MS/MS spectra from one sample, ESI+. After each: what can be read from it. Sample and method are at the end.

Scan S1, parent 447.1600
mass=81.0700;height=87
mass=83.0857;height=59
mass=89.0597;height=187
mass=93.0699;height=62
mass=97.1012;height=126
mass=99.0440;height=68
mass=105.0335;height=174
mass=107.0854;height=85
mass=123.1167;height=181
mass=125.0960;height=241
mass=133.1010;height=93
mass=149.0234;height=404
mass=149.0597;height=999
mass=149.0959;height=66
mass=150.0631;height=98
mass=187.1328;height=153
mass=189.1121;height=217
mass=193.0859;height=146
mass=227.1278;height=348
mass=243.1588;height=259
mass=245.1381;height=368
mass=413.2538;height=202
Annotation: Ranked ion formulas (unconfirmed): C18H27N2O11+ (score 0.59, explains 95%). The first would be C18H26N2O11 as [M+H]+. If C18H27N2O11+: fragment formulas: 245.1381 C12H21O5+, 243.1588 C13H23O4+, 227.1278 C12H19O4+, 193.0859 C11H13O3+, 189.1121 C9H17O4+, 187.1328 C10H19O3+, 149.0959 C10H13O+, 149.0597 C9H9O2+, 149.0234 C8H5O3+, 133.1010 C10H13+, 125.0960 C8H13O+, 123.1167 C9H15+, 107.0854 C8H11+, 105.0335 C7H5O+, 99.0440 C5H7O2+, 97.1012 C7H13+, 93.0699 C7H9+, 89.0597 C4H9O2+, 83.0857 C6H11+, 81.0700 C6H9+. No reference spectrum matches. Eluted at 3.3 min.

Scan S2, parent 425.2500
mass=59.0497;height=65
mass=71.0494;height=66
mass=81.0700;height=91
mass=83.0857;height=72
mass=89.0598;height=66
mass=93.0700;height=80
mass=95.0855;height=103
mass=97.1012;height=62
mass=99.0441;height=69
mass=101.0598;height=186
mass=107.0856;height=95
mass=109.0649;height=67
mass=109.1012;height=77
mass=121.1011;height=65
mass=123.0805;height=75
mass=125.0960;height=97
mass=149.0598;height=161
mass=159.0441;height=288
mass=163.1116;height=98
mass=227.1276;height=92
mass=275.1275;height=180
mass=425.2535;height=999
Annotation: Ion formula probably C21H38NaO7+. This scan alone may not settle the call. Confidence 0.70. Eluted at 3.3 min.
Peak assignments: m/z 59.0497 C3H7O+; m/z 71.0494 C4H7O+; m/z 81.0700 C6H9+; m/z 83.0857 C6H11+; m/z 89.0598 C4H9O2+; m/z 93.0700 C7H9+; m/z 95.0855 C7H11+; m/z 97.1012 C7H13+; m/z 99.0441 C5H7O2+; m/z 101.0598 C5H9O2+; m/z 107.0856 C8H11+; m/z 109.0649 C7H9O+; m/z 109.1012 C8H13+; m/z 121.1011 C9H13+; m/z 123.0805 C8H11O+; m/z 125.0960 C8H13O+; m/z 149.0598 C9H9O2+; m/z 159.0441 C10H7O2+; m/z 163.1116 C11H15O+; m/z 227.1276 C12H19O4+; m/z 425.2535 C21H38NaO7+ precursor

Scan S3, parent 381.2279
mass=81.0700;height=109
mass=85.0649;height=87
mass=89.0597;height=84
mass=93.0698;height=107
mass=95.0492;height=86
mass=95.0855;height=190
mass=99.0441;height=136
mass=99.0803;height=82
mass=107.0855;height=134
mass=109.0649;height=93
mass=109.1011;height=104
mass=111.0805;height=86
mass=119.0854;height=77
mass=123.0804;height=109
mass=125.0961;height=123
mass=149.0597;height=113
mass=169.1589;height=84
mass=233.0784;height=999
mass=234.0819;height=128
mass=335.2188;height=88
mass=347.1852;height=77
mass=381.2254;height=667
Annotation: Ion formula C21H33O6+; adduct and structure open. This scan alone may not settle the call. Eluted at 3.2 min.

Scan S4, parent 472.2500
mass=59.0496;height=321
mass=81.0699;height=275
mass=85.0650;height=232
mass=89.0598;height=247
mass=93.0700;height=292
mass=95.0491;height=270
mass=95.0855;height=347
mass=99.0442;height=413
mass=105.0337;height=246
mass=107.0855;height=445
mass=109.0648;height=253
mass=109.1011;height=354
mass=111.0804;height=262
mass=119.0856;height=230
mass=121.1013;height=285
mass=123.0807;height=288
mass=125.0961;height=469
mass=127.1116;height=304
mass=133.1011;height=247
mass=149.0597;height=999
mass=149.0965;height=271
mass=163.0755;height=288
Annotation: Ion formula probably C21H39NNaO9+. Another ion of the same compound would help confirm this. Confidence 0.79. Eluted at 3.2 min.
Peak assignments: m/z 59.0496 C3H7O+; m/z 81.0699 C6H9+; m/z 85.0650 C5H9O+; m/z 89.0598 C4H9O2+; m/z 93.0700 C7H9+; m/z 95.0491 C6H7O+; m/z 95.0855 C7H11+; m/z 99.0442 C5H7O2+; m/z 105.0337 C7H5O+; m/z 107.0855 C8H11+; m/z 109.0648 C7H9O+; m/z 109.1011 C8H13+; m/z 111.0804 C7H11O+; m/z 119.0856 C9H11+; m/z 121.1013 C9H13+; m/z 123.0807 C8H11O+; m/z 125.0961 C8H13O+; m/z 127.1116 C8H15O+; m/z 133.1011 C10H13+; m/z 149.0597 C9H9O2+; m/z 149.0965 C10H13O+; m/z 163.0755 C10H11O2+

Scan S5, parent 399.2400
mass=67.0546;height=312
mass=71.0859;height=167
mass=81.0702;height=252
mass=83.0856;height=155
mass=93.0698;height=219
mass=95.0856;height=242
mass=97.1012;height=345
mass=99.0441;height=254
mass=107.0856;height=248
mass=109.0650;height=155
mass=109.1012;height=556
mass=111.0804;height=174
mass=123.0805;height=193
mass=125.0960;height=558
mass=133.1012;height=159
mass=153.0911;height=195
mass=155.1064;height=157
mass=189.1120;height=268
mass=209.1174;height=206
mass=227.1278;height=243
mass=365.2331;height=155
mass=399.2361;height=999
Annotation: Ion C21H35O7+, likely [M+H]+ of C21H34O7; structure open. Confidence 0.84. Eluted at 3.3 min.
Peak assignments: m/z 67.0546 C5H7+; m/z 71.0859 C5H11+; m/z 81.0702 C6H9+; m/z 83.0856 C6H11+; m/z 93.0698 C7H9+; m/z 95.0856 C7H11+; m/z 97.1012 C7H13+; m/z 99.0441 C5H7O2+; m/z 107.0856 C8H11+; m/z 109.0650 C7H9O+; m/z 109.1012 C8H13+; m/z 111.0804 C7H11O+; m/z 123.0805 C8H11O+; m/z 125.0960 C8H13O+; m/z 133.1012 C10H13+; m/z 153.0911 C9H13O2+; m/z 155.1064 C9H15O2+; m/z 189.1120 C9H17O4+; m/z 209.1174 C12H17O3+; m/z 227.1278 C12H19O4+; m/z 399.2361 C21H35O7+ precursor

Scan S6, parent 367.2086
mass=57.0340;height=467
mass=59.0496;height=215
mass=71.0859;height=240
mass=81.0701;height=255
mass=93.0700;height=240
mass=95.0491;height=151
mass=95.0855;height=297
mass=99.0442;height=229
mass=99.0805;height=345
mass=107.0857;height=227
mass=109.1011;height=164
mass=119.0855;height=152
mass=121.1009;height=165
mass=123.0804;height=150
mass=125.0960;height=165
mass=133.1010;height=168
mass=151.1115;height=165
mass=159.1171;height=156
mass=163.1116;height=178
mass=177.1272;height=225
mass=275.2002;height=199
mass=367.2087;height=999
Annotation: Ion formula probably C18H32NaO6+. Another ion of the same compound would help confirm this. Confidence 0.73. Eluted at 3.3 min.
Peak assignments: m/z 57.0340 C3H5O+; m/z 59.0496 C3H7O+; m/z 71.0859 C5H11+; m/z 81.0701 C6H9+; m/z 93.0700 C7H9+; m/z 95.0491 C6H7O+; m/z 95.0855 C7H11+; m/z 99.0442 C5H7O2+; m/z 99.0805 C6H11O+; m/z 107.0857 C8H11+; m/z 109.1011 C8H13+; m/z 119.0855 C9H11+; m/z 121.1009 C9H13+; m/z 123.0804 C8H11O+; m/z 125.0960 C8H13O+; m/z 133.1010 C10H13+; m/z 151.1115 C10H15O+; m/z 159.1171 C12H15+; m/z 163.1116 C11H15O+; m/z 177.1272 C12H17O+; m/z 275.2002 C18H27O2+ (H5NaO4 lost); m/z 367.2087 C18H32NaO6+ precursor

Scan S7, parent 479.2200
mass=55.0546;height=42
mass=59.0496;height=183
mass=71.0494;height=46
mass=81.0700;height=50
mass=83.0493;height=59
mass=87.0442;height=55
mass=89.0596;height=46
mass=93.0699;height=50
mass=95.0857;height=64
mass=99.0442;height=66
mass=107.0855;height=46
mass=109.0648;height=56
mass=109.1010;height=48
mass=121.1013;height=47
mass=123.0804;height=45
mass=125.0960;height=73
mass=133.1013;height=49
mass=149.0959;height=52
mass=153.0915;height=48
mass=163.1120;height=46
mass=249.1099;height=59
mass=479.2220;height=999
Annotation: Small ions: 163.1120 C11H15O+, 153.0915 C9H13O2+, 133.1013 C10H13+, 125.0960 C8H13O+, 123.0804 C8H11O+, 121.1013 C9H13+, 109.1010 C8H13+, 109.0648 C7H9O+, 107.0855 C8H11+, 99.0442 C5H7O2+, 95.0857 C7H11+, 93.0699 C7H9+, 89.0596 C4H9O2+, 87.0442 C4H7O2+, 83.0493 C5H7O+, 81.0700 C6H9+, 71.0494 C4H7O+, 59.0496 C3H7O+, 55.0546 C4H7+. Possible markers: 89.0596 (polyethylene glycol unit). Ranked ion formulas (unconfirmed): C32H31O4+ (score 0.12, explains 95%). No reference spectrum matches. Eluted at 3.2 min.

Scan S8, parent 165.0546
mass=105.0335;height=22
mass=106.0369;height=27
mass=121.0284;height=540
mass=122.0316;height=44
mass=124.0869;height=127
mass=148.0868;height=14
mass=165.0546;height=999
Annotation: Ion formula probably C9H9O3+. Confidence 0.67. Eluted at 3.3 min.
Peak assignments: m/z 105.0335 C7H5O+ (C2H4O2 lost); m/z 121.0284 C7H5O2+ (C2H4O lost); m/z 165.0546 C9H9O3+ precursor

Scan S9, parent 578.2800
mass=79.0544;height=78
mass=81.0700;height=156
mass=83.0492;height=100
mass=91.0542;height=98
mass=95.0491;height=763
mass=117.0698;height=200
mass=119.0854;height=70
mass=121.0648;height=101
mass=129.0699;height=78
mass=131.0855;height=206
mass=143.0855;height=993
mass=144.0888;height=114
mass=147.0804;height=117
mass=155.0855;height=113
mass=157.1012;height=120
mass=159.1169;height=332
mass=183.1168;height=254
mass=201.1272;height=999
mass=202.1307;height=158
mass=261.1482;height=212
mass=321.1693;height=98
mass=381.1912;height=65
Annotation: Ion C26H44NO13+, likely [M+NH4]+ of C26H40O13; structure open. Confidence 0.88. Eluted at 3.2 min.
Peak assignments: m/z 79.0544 C6H7+; m/z 81.0700 C6H9+; m/z 83.0492 C5H7O+; m/z 91.0542 C7H7+; m/z 95.0491 C6H7O+; m/z 117.0698 C9H9+; m/z 119.0854 C9H11+; m/z 121.0648 C8H9O+; m/z 129.0699 C10H9+; m/z 131.0855 C10H11+; m/z 143.0855 C11H11+; m/z 147.0804 C10H11O+; m/z 155.0855 C12H11+; m/z 157.1012 C12H13+; m/z 159.1169 C12H15+; m/z 183.1168 C14H15+; m/z 201.1272 C14H17O+; m/z 261.1482 C16H21O3+; m/z 321.1693 C18H25O5+; m/z 381.1912 C20H29O7+

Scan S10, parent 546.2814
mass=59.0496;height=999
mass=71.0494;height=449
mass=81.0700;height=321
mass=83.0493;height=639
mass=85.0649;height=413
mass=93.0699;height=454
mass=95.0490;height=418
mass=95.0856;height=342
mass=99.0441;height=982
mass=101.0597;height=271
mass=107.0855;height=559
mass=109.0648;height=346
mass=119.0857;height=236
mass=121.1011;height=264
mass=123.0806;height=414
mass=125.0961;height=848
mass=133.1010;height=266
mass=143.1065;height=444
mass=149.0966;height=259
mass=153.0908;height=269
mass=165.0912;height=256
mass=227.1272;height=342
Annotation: Small ions: 149.0966 C10H13O+, 133.1010 C10H13+, 125.0961 C8H13O+, 123.0806 C8H11O+, 121.1011 C9H13+, 119.0857 C9H11+, 109.0648 C7H9O+, 107.0855 C8H11+, 101.0597 C5H9O2+, 99.0441 C5H7O2+, 95.0856 C7H11+, 93.0699 C7H9+, 85.0649 C5H9O+, 83.0493 C5H7O+, 81.0700 C6H9+, 71.0494 C4H7O+, 59.0496 C3H7O+. Ranked ion formulas (unconfirmed): C26H45NO9P+ (score 0.36, explains 100%); C28H40N3O8+ (score 0.26, explains 100%). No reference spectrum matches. Eluted at 3.2 min.

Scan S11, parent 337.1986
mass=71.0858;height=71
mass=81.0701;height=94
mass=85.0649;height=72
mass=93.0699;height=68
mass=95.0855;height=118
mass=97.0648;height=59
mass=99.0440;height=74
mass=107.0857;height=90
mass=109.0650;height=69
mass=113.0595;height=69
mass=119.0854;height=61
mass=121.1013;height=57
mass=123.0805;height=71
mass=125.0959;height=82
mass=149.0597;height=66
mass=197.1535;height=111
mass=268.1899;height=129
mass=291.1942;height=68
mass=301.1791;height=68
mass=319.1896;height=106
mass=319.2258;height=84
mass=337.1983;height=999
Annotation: Ion formula probably C17H30NaO5+. Another ion of the same compound would help confirm this. Confidence 0.87. Eluted at 3.3 min.
Peak assignments: m/z 71.0858 C5H11+; m/z 81.0701 C6H9+; m/z 85.0649 C5H9O+; m/z 93.0699 C7H9+; m/z 95.0855 C7H11+; m/z 97.0648 C6H9O+; m/z 99.0440 C5H7O2+; m/z 107.0857 C8H11+; m/z 109.0650 C7H9O+; m/z 113.0595 C6H9O2+; m/z 119.0854 C9H11+; m/z 121.1013 C9H13+; m/z 123.0805 C8H11O+; m/z 125.0959 C8H13O+; m/z 149.0597 C9H9O2+; m/z 197.1535 C12H21O2+; m/z 291.1942 C16H28NaO3+ (CH2O2 lost); m/z 319.1896 C17H28NaO4+ (H2O lost); m/z 337.1983 C17H30NaO5+ precursor

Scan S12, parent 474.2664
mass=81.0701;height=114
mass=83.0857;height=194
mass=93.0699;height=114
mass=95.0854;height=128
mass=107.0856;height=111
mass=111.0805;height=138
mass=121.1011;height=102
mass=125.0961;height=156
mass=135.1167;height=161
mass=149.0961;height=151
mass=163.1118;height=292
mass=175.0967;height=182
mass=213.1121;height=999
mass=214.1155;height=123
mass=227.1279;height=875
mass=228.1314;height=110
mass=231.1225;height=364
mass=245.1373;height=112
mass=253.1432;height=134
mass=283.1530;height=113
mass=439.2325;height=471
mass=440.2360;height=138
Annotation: Small ions: 163.1118 C11H15O+, 149.0961 C10H13O+, 135.1167 C10H15+, 125.0961 C8H13O+, 121.1011 C9H13+, 111.0805 C7H11O+, 107.0856 C8H11+, 95.0854 C7H11+, 93.0699 C7H9+, 83.0857 C6H11+, 81.0701 C6H9+. Formula: undetermined. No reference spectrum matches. Eluted at 3.2 min.

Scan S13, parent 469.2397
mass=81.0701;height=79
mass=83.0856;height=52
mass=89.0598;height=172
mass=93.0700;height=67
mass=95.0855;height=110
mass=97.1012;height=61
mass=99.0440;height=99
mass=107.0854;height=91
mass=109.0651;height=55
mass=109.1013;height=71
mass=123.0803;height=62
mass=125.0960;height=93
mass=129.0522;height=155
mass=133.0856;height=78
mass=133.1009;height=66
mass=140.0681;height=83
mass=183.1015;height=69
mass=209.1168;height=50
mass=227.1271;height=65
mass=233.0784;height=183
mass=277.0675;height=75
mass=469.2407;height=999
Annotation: Ion C22H38NaO9+, likely [M+Na]+ of C22H38O9; structure open. This scan alone may not settle the call. Confidence 0.86. Eluted at 3.3 min.
Peak assignments: m/z 81.0701 C6H9+; m/z 83.0856 C6H11+; m/z 89.0598 C4H9O2+; m/z 93.0700 C7H9+; m/z 95.0855 C7H11+; m/z 97.1012 C7H13+; m/z 99.0440 C5H7O2+; m/z 107.0854 C8H11+; m/z 109.0651 C7H9O+; m/z 109.1013 C8H13+; m/z 123.0803 C8H11O+; m/z 125.0960 C8H13O+; m/z 129.0522 C4H10NaO3+; m/z 133.0856 C6H13O3+; m/z 133.1009 C10H13+; m/z 183.1015 C10H15O3+; m/z 209.1168 C12H17O3+; m/z 227.1271 C12H19O4+; m/z 233.0784 C11H14NaO4+; m/z 469.2407 C22H38NaO9+ precursor

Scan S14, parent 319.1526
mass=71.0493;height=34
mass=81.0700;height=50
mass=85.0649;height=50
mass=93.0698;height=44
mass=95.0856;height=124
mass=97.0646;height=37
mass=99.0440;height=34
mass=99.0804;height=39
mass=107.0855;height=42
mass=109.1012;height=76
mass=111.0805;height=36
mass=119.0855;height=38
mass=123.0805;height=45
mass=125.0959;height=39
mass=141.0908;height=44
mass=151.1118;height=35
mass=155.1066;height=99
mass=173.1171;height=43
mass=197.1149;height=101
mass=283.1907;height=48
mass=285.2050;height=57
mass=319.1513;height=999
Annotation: Small ions: 155.1066 C9H15O2+, 151.1118 C10H15O+, 123.0805 C8H11O+, 119.0855 C9H11+, 111.0805 C7H11O+, 109.1012 C8H13+, 107.0855 C8H11+, 99.0804 C6H11O+, 99.0440 C5H7O2+, 95.0856 C7H11+, 93.0698 C7H9+, 85.0649 C5H9O+, 81.0700 C6H9+, 71.0493 C4H7O+. Formula: undetermined. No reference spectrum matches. Eluted at 3.3 min.

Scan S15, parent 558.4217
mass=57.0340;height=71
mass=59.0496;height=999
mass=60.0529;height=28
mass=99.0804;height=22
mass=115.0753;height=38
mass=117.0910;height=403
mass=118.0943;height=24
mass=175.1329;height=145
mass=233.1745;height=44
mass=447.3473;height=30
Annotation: Likely PPG (9), CC(O)COC(C)COC(C)COC(C)COC(C)COC(C)COC(C)COC(C)COC(C)CO (C27H56O10, [M+NH4]+). Confidence 0.90. Eluted at 3.3 min.
Peak assignments: m/z 57.0340 C3H5O+; m/z 59.0496 C3H7O+; m/z 117.0910 C6H13O2+; m/z 175.1329 C9H19O3+; m/z 233.1745 C12H25O4+
Chance of each structure for C27H56O10 [M+NH4]+: PPG (9), CC(O)COC(C)COC(C)COC(C)COC(C)COC(C)COC(C)COC(C)COC(C)CO, p=0.90; something else, p=0.10

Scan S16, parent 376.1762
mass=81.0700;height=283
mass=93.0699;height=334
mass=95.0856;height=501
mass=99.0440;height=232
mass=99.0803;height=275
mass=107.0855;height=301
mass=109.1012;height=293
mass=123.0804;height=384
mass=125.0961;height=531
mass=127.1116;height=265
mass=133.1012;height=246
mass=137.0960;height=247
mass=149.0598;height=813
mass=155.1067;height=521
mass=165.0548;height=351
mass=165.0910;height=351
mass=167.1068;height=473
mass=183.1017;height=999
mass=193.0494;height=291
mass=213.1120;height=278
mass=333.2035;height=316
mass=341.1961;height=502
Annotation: Ion formula probably C20H26NO6+. This scan alone may not settle the call. Confidence 0.79. Eluted at 3.3 min.
Peak assignments: m/z 81.0700 C6H9+; m/z 93.0699 C7H9+; m/z 95.0856 C7H11+; m/z 99.0440 C5H7O2+; m/z 99.0803 C6H11O+; m/z 107.0855 C8H11+; m/z 109.1012 C8H13+; m/z 123.0804 C8H11O+; m/z 125.0961 C8H13O+; m/z 127.1116 C8H15O+; m/z 133.1012 C10H13+; m/z 137.0960 C9H13O+; m/z 149.0598 C9H9O2+; m/z 155.1067 C9H15O2+; m/z 165.0548 C9H9O3+; m/z 165.0910 C10H13O2+; m/z 167.1068 C10H15O2+; m/z 183.1017 C10H15O3+; m/z 193.0494 C10H9O4+; m/z 213.1120 C11H17O4+

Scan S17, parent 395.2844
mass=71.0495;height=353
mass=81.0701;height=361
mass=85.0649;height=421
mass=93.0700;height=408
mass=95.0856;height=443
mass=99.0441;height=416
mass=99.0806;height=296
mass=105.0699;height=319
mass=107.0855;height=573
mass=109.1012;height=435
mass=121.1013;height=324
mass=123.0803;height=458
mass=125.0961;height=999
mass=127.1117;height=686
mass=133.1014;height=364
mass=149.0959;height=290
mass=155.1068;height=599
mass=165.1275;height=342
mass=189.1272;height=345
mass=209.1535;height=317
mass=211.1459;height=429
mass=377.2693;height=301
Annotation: Small ions: 165.1275 C11H17O+, 155.1068 C9H15O2+, 133.1014 C10H13+, 127.1117 C8H15O+, 125.0961 C8H13O+, 121.1013 C9H13+, 109.1012 C8H13+, 107.0855 C8H11+, 105.0699 C8H9+, 99.0806 C6H11O+, 99.0441 C5H7O2+, 95.0856 C7H11+, 93.0700 C7H9+, 85.0649 C5H9O+, 81.0701 C6H9+, 71.0495 C4H7O+. Formula: undetermined. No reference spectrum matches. Eluted at 3.2 min.

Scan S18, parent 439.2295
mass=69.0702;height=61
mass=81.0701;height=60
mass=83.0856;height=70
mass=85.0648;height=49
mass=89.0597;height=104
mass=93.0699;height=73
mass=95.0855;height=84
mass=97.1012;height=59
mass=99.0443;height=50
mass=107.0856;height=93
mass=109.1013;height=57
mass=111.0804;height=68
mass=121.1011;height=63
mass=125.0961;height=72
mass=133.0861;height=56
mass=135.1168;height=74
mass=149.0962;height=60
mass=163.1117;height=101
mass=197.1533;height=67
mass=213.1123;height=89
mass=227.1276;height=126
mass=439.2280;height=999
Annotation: Ion C21H36NaO8+, likely [M+Na]+ of C21H36O8; structure open. This scan alone may not settle the call. Confidence 0.90. Eluted at 3.2 min.
Peak assignments: m/z 69.0702 C5H9+; m/z 81.0701 C6H9+; m/z 83.0856 C6H11+; m/z 85.0648 C5H9O+; m/z 89.0597 C4H9O2+; m/z 93.0699 C7H9+; m/z 95.0855 C7H11+; m/z 97.1012 C7H13+; m/z 99.0443 C5H7O2+; m/z 107.0856 C8H11+; m/z 109.1013 C8H13+; m/z 111.0804 C7H11O+; m/z 121.1011 C9H13+; m/z 125.0961 C8H13O+; m/z 133.0861 C6H13O3+; m/z 135.1168 C10H15+; m/z 149.0962 C10H13O+; m/z 163.1117 C11H15O+; m/z 197.1533 C12H21O2+; m/z 213.1123 C11H17O4+; m/z 227.1276 C12H19O4+; m/z 439.2280 C21H36NaO8+ precursor

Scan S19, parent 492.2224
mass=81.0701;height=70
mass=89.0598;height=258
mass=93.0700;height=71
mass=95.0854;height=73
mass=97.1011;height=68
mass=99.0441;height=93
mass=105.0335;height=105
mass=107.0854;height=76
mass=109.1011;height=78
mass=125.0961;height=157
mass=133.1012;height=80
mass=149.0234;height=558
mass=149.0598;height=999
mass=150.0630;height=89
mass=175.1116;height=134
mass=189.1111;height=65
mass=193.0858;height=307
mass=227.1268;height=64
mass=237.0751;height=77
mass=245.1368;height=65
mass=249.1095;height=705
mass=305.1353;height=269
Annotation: Ion C25H34NO9+, likely [M+NH4]+ of C25H30O9; structure open. This scan alone may not settle the call. Confidence 0.76. Eluted at 3.3 min.
Peak assignments: m/z 81.0701 C6H9+; m/z 89.0598 C4H9O2+; m/z 93.0700 C7H9+; m/z 95.0854 C7H11+; m/z 97.1011 C7H13+; m/z 99.0441 C5H7O2+; m/z 105.0335 C7H5O+; m/z 107.0854 C8H11+; m/z 109.1011 C8H13+; m/z 125.0961 C8H13O+; m/z 133.1012 C10H13+; m/z 149.0234 C8H5O3+; m/z 149.0598 C9H9O2+; m/z 175.1116 C12H15O+; m/z 193.0858 C11H13O3+; m/z 227.1268 C12H19O4+; m/z 237.0751 C12H13O5+

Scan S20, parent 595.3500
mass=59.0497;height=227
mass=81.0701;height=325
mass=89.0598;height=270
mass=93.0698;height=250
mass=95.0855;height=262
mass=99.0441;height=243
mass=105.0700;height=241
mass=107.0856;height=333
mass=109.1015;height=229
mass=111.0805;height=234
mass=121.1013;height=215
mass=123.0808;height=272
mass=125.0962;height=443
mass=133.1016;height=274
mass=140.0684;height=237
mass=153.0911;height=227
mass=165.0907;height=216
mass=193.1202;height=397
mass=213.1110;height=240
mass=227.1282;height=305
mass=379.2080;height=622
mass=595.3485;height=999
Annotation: Small ions: 133.1016 C10H13+, 125.0962 C8H13O+, 123.0808 C8H11O+, 121.1013 C9H13+, 111.0805 C7H11O+, 109.1015 C8H13+, 107.0856 C8H11+, 105.0700 C8H9+, 99.0441 C5H7O2+, 95.0855 C7H11+, 93.0698 C7H9+, 89.0598 C4H9O2+, 81.0701 C6H9+, 59.0497 C3H7O+. Possible markers: 89.0598 (polyethylene glycol unit). Formula: undetermined. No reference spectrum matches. Eluted at 3.3 min.

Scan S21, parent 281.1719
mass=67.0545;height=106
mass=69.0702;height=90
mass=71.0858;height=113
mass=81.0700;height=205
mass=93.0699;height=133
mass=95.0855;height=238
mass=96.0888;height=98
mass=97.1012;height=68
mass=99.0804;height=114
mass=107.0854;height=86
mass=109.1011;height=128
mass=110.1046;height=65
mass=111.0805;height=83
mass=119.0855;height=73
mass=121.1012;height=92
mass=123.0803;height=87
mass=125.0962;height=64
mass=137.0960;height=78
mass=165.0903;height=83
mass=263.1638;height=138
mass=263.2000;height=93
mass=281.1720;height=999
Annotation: Ion C14H26NaO4+, likely [M+Na]+ of C14H26O4; structure open. This scan alone may not settle the call. Confidence 0.70. Eluted at 3.3 min.
Peak assignments: m/z 67.0545 C5H7+; m/z 69.0702 C5H9+; m/z 71.0858 C5H11+; m/z 81.0700 C6H9+; m/z 93.0699 C7H9+; m/z 95.0855 C7H11+; m/z 97.1012 C7H13+; m/z 99.0804 C6H11O+; m/z 107.0854 C8H11+; m/z 109.1011 C8H13+; m/z 111.0805 C7H11O+; m/z 119.0855 C9H11+; m/z 121.1012 C9H13+; m/z 123.0803 C8H11O+; m/z 125.0962 C8H13O+; m/z 137.0960 C9H13O+; m/z 281.1720 C14H26NaO4+ precursor
Chance of each structure for C14H26O4 [M+Na]+: Tetradecanedioic acid, O=C(O)CCCCCCCCCCCCC(=O)O, p=0.14; something else, p=0.86

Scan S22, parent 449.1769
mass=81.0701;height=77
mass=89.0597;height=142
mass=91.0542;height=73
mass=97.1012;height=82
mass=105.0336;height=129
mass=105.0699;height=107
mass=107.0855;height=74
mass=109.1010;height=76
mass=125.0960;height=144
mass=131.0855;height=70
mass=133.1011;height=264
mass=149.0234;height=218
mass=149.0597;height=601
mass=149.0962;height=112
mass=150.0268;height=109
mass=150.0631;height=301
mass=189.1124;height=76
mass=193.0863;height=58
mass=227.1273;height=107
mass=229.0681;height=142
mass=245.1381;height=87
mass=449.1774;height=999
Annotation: Ion formula probably C21H30NaO9+. Confidence 0.56. Eluted at 3.3 min.
Peak assignments: m/z 81.0701 C6H9+; m/z 89.0597 C4H9O2+; m/z 91.0542 C7H7+; m/z 97.1012 C7H13+; m/z 105.0336 C7H5O+; m/z 105.0699 C8H9+; m/z 107.0855 C8H11+; m/z 109.1010 C8H13+; m/z 125.0960 C8H13O+; m/z 131.0855 C10H11+; m/z 133.1011 C10H13+; m/z 149.0234 C8H5O3+; m/z 149.0597 C9H9O2+; m/z 149.0962 C10H13O+; m/z 189.1124 C9H17O4+; m/z 193.0863 C11H13O3+; m/z 227.1273 C12H19O4+; m/z 229.0681 C8H14NaO6+; m/z 245.1381 C12H21O5+; m/z 449.1774 C21H30NaO9+ precursor

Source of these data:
Source: Homo sapiens
MS platform: Q Exactive
Study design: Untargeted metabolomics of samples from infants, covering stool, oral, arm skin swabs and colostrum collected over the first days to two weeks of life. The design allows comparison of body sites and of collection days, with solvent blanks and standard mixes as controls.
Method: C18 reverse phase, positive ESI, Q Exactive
Material: oral cavity swab
Time: day 1
Extract: ethanol-water (9:1)
Accession: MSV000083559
